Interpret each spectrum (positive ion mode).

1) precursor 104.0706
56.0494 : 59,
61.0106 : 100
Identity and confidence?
Likely formula C4H9NO2 ([M+H]+, ion C4H10NO2+). Much of the strong signal is not assigned to this ion. The spectrum may be mixed. Observed at 6.4 min. Energy setting: 50.

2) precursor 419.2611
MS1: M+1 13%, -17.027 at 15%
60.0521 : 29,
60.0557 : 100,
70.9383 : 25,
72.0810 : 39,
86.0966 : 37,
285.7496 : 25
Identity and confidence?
Fragments with one fitting formula: 86.0966 C5H12N+, 72.0810 C4H10N+. Formula: undetermined. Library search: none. Observed at 6.3 min. Energy setting: 50.

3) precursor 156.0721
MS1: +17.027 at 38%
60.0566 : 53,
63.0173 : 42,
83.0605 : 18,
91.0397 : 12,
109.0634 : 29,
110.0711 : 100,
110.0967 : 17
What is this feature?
Fragments with one fitting formula: 110.0967 C7H12N+, 83.0605 C4H7N2+. Formula: undetermined. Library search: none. Observed at 6.4 min. Energy setting: 50.

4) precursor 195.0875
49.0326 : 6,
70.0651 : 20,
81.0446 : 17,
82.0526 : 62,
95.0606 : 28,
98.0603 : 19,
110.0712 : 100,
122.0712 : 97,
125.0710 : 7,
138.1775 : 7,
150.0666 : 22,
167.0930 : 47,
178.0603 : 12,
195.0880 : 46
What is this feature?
Losses from the precursor: NH3 to 178.0603, CO to 167.0930, CH3NO to 150.0666. Fragments: 167.0930 C7H11N4O+, 122.0712 C6H8N3+, 110.0712 C5H8N3+, 95.0606 C5H7N2+. Tentatively Cyclo(-Gly-His), O=C1CNC(=O)C(Cc2cnc[nH]2)N1 or a related isomer (C8H10N4O2, [M+H]+). Likely class: Carboxylic acids and derivatives. Observed at 6.4 min. Energy setting: 50.
Possible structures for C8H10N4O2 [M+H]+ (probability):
  Cyclo(-Gly-His), O=C1CNC(=O)C(Cc2cnc[nH]2)N1 (64%)
  not listed (36%)

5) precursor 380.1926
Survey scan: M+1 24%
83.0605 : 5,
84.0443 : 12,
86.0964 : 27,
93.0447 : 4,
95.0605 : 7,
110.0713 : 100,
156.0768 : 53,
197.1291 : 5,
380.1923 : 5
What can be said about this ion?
Main product ions: 156.0768 C6H10N3O2+, 110.0713 C5H8N3+, 95.0605 C5H7N2+, 86.0964 C5H12N+, 84.0443 C4H6NO+, 83.0605 C4H7N2+. Ion formula probably C17H26N5O5+. Observed at 6.4 min. Energy setting: 50.

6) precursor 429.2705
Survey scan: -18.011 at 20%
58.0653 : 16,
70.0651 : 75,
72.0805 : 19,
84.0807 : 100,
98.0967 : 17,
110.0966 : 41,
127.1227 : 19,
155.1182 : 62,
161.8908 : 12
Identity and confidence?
Tentatively Valylproline, CC(C)C(N)C(=O)N1CCCC1C(=O)O or a related isomer (C10H18N2O3, [2M+H]+). This ion alone may not settle the call. Observed at 6.4 min. Energy setting: 50.

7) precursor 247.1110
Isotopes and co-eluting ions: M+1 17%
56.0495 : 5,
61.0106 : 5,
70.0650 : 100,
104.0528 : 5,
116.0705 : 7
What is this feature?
Fragment formulas: 116.0705 C5H10NO2+, 70.0650 C4H8N+, 61.0106 C2H5S+, 56.0495 C3H6N+. Likely Methionylproline, CSCCC(N)C(=O)N1CCCC1C(=O)O or a close isomer (C10H18N2O3S, [M+H]+). Likely class: Carboxylic acids and derivatives. Observed at 6.4 min. Energy setting: 50.
Possible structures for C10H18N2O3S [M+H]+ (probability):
  Methionylproline, CSCCC(N)C(=O)N1CCCC1C(=O)O (73%)
  Prolyl-Methionine, CSCCC(NC(=O)C1CCCN1)C(=O)O (4%)
  not listed (23%)

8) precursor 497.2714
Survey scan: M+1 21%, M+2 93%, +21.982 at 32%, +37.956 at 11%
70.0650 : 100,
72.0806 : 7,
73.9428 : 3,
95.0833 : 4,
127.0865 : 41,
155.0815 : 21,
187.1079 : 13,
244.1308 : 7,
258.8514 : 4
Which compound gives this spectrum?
Fragment formulas: 187.1079 C8H15N2O3+, 155.0815 C7H11N2O2+, 127.0865 C6H11N2O+, 72.0806 C4H10N+, 70.0650 C4H8N+. Tentatively CC(NC(=O)C1CCCN1C(=O)CNC(=O)C(NC(=O)C1CCCN1C(=O)CN)C(C)C)C(=O)O or a related isomer (C22H36N6O7, [M+H]+). Likely class: Polypeptides. Observed at 6.4 min. Energy setting: 50.
Possible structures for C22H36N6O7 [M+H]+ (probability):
  CC(NC(=O)C1CCCN1C(=O)CNC(=O)C(NC(=O)C1CCCN1C(=O)CN)C(C)C)C(=O)O (55%)
  not listed (45%)

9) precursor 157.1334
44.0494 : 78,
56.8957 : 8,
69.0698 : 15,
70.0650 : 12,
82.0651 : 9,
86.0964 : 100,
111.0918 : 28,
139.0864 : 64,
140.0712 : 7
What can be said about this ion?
Peaks explained: 111.0918 C6H11N2+, 86.0964 C5H12N+, 44.0494 C2H6N+. Likely formula C8H16N2O ([M+H]+, ion C8H17N2O+). Likely class: Carboxylic acids and derivatives. The spectrum may be mixed. Observed at 6.3 min. Energy setting: 50.
Possible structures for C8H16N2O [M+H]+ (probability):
  2-amino-N-cyclopentylpropanamide, CC(N)C(=O)NC1CCCC1 (12%)
  2-amino-1-piperidin-1-ylpropan-1-one, CC(N)C(=O)N1CCCCC1 (4%)
  not listed (84%)

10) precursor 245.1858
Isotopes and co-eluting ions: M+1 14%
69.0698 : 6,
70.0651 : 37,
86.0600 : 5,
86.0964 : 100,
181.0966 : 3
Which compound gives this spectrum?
Fragment formulas: 86.0964 C5H12N+, 86.0600 C4H8NO+, 70.0651 C4H8N+, 69.0698 C5H9+. Tentatively H-Leu-Ile-OH, CCC(C)C(NC(=O)C(N)CC(C)C)C(=O)O or a related isomer (C12H24N2O3, [M+H]+). Likely class: Carboxylic acids and derivatives. Observed at 6.4 min. Energy setting: 50.

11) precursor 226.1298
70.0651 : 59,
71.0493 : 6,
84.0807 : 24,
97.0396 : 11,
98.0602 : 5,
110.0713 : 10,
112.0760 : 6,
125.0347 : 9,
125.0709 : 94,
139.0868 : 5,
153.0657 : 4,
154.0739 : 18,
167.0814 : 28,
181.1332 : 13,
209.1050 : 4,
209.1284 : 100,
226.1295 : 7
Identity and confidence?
Fragments with one fitting formula: 167.0814 C8H11N2O2+, 125.0709 C6H9N2O+, 97.0396 C4H5N2O+, 84.0807 C5H10N+, 70.0651 C4H8N+. Formula: undetermined. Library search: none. The spectrum may be mixed. Observed at 6.4 min. Energy setting: 50.

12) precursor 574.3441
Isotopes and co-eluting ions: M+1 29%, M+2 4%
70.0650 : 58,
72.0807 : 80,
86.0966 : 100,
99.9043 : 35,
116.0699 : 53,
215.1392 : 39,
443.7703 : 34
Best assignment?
Likely formula C26H47N5O9 ([M+H]+, ion C26H48N5O9+). This scan alone may not settle the call. Observed at 6.4 min. Energy setting: 50.

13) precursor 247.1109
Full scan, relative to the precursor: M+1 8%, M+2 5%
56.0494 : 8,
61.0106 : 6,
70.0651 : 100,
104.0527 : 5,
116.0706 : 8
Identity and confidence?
Assigned ions: 116.0706 C5H10NO2+, 70.0651 C4H8N+, 61.0106 C2H5S+, 56.0494 C3H6N+. Likely Methionylproline, CSCCC(N)C(=O)N1CCCC1C(=O)O or a close isomer (C10H18N2O3S, [M+H]+). Likely class: Carboxylic acids and derivatives. Observed at 6.4 min. Energy setting: 50.
Possible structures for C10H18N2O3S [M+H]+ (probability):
  Methionylproline, CSCCC(N)C(=O)N1CCCC1C(=O)O (73%)
  Prolyl-Methionine, CSCCC(NC(=O)C1CCCN1)C(=O)O (4%)
  not listed (23%)

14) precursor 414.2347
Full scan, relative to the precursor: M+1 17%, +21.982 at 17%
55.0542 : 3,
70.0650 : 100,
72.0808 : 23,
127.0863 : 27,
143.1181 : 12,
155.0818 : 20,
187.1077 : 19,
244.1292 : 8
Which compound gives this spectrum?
Peaks explained: 127.0863 C6H11N2O+, 72.0808 C4H10N+, 70.0650 C4H8N+. Tentatively CC(N)C(=O)NC(C(=O)NCC(=O)N1CCCC1C(=O)NC(C)C(=O)O)C(C)C or a related isomer (C18H31N5O6, [M+H]+). Likely class: Polypeptides. Observed at 6.4 min. Energy setting: 50.
Possible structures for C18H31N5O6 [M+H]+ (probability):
  CC(N)C(=O)NC(C(=O)NCC(=O)N1CCCC1C(=O)NC(C)C(=O)O)C(C)C (39%)
  CC(NC(=O)C1CCCN1C(=O)CNC(=O)C(C)NC(=O)C(N)C(C)C)C(=O)O (in silico) (3%)
  not listed (58%)

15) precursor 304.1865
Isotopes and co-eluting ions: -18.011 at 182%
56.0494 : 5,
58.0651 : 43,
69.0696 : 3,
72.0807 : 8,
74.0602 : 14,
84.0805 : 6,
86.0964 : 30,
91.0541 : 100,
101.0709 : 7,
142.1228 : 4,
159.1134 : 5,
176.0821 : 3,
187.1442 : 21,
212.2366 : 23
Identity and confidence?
Fragments: 187.1442 C9H19N2O2+, 91.0541 C7H7+, 86.0964 C5H12N+, 58.0651 C3H8N+. Tentatively Thr-Ile-Ala, CCC(C)C(NC(=O)C(N)C(C)O)C(=O)NC(C)C(=O)O or a related isomer (C13H25N3O5, [M+H]+). Observed at 6.4 min. Energy setting: 50.
Possible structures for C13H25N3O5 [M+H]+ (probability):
  Thr-Ile-Ala, CCC(C)C(NC(=O)C(N)C(C)O)C(=O)NC(C)C(=O)O (60%)
  Thr-Leu-Ala, CC(C)CC(NC(=O)C(N)C(C)O)C(=O)NC(C)C(=O)O (4%)
  Thr-Ala-Ile, CCC(C)C(NC(=O)C(C)NC(=O)C(N)C(C)O)C(=O)O (3%)
  not listed (33%)

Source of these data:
Sample origin: Escherichia coli
MS platform: Thermo Orbitrap Exploris 240
Dose: 4x MIC
Strain: clinical isolate
Material: culture supernatant
Time: 4 h
Dataset: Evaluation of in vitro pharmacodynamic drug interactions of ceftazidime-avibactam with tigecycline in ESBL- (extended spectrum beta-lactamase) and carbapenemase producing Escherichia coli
